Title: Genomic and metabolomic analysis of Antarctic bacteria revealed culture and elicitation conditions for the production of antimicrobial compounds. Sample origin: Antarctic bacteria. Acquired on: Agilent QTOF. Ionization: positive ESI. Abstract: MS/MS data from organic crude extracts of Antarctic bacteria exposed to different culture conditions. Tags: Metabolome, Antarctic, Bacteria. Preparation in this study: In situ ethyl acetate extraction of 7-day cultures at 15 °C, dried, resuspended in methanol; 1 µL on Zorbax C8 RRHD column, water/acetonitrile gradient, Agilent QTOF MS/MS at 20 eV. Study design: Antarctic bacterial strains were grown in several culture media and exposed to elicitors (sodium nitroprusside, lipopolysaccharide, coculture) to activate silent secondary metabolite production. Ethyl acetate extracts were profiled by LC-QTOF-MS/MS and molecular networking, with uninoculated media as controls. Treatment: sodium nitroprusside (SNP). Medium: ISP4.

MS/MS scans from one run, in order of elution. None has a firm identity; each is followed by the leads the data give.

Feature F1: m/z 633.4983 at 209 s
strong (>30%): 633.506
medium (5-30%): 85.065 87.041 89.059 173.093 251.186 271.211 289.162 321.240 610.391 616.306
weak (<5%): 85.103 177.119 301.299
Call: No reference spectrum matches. No confident formula. Fragments with one fitting formula: 89.059 C4H9O2+. Commonly read as 89.059 (polyethylene glycol unit), though other structures fit.

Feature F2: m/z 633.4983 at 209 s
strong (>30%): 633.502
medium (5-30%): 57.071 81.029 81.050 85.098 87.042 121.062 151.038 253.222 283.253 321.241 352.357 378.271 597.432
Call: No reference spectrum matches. No confident formula. Fragments with one fitting formula: 87.042 C4H7O2+, 57.071 C4H9+.

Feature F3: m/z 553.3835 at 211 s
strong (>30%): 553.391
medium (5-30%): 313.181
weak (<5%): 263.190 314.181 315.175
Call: Likely formula C30H58O5S ([M+Na]+, ion C30H58NaO5S+). Confidence 0.71.
Candidates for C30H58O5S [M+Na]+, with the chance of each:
- 0.37 Didodecyl 3,3'-sulphinylbispropionate, CCCCCCCCCCCCOC(=O)CC[S+]([O-])CCC(=O)OCCCCCCCCCCCC
- 0.63 none of these

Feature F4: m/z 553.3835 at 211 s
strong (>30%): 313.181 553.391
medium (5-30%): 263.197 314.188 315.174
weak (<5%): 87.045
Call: Likely formula C30H58O5S ([M+Na]+, ion C30H58NaO5S+). Confidence 0.71.
Candidates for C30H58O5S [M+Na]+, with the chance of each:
- 0.37 Didodecyl 3,3'-sulphinylbispropionate, CCCCCCCCCCCCOC(=O)CC[S+]([O-])CCC(=O)OCCCCCCCCCCCC
- 0.63 none of these

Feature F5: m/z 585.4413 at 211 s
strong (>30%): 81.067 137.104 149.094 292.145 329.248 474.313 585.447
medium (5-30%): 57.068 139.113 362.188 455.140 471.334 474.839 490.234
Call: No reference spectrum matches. No confident formula. Fragments with one fitting formula: 139.113 C9H15O+, 57.068 C4H9+.

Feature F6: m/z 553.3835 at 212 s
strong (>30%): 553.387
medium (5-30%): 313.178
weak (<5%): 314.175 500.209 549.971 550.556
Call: Tentatively vitamin e succinate, Cc1c(C)c2c(c(C)c1OC(=O)CCC(=O)O)CCC(C)(CCCC(C)CCCC(C)CCCC(C)C)O2 or a related isomer (C33H54O5, [M+Na]+). Confidence 0.63.
Candidates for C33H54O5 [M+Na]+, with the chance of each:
- 0.63 vitamin e succinate, Cc1c(C)c2c(c(C)c1OC(=O)CCC(=O)O)CCC(C)(CCCC(C)CCCC(C)CCCC(C)C)O2
- 0.37 none of these

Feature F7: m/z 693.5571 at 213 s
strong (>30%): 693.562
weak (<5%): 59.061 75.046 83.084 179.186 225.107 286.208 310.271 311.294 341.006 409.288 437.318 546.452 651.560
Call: Tentative composition C40H78NaO7+. A better scan would help confirm this.

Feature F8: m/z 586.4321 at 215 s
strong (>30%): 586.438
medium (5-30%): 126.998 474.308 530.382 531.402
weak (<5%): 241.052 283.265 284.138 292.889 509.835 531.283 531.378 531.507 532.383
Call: Likely formula C36H60NO3P ([M+H]+, ion C36H61NO3P+). A better scan would help confirm this. Confidence 0.77.
Candidates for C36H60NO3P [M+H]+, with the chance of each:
- 0.09 CCCCN(CCCC)P(=O)(Oc1ccc(C(C)(C)C)cc1C(C)(C)C)Oc1ccc(C(C)(C)C)cc1C(C)(C)C (in silico)
- 0.03 CC(C)(C)c1cc(C(C)(C)C)c(OP(N)(=O)Oc2c(C(C)(C)C)cc(C(C)(C)C)cc2C(C)(C)C)c(C(C)(C)C)c1 (in silico)
- 0.88 none of these
Peak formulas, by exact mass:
- 284.138 C14H23NO3P+
- 474.308 C28H45NO3P+
- 586.438 C36H61NO3P+ (precursor)
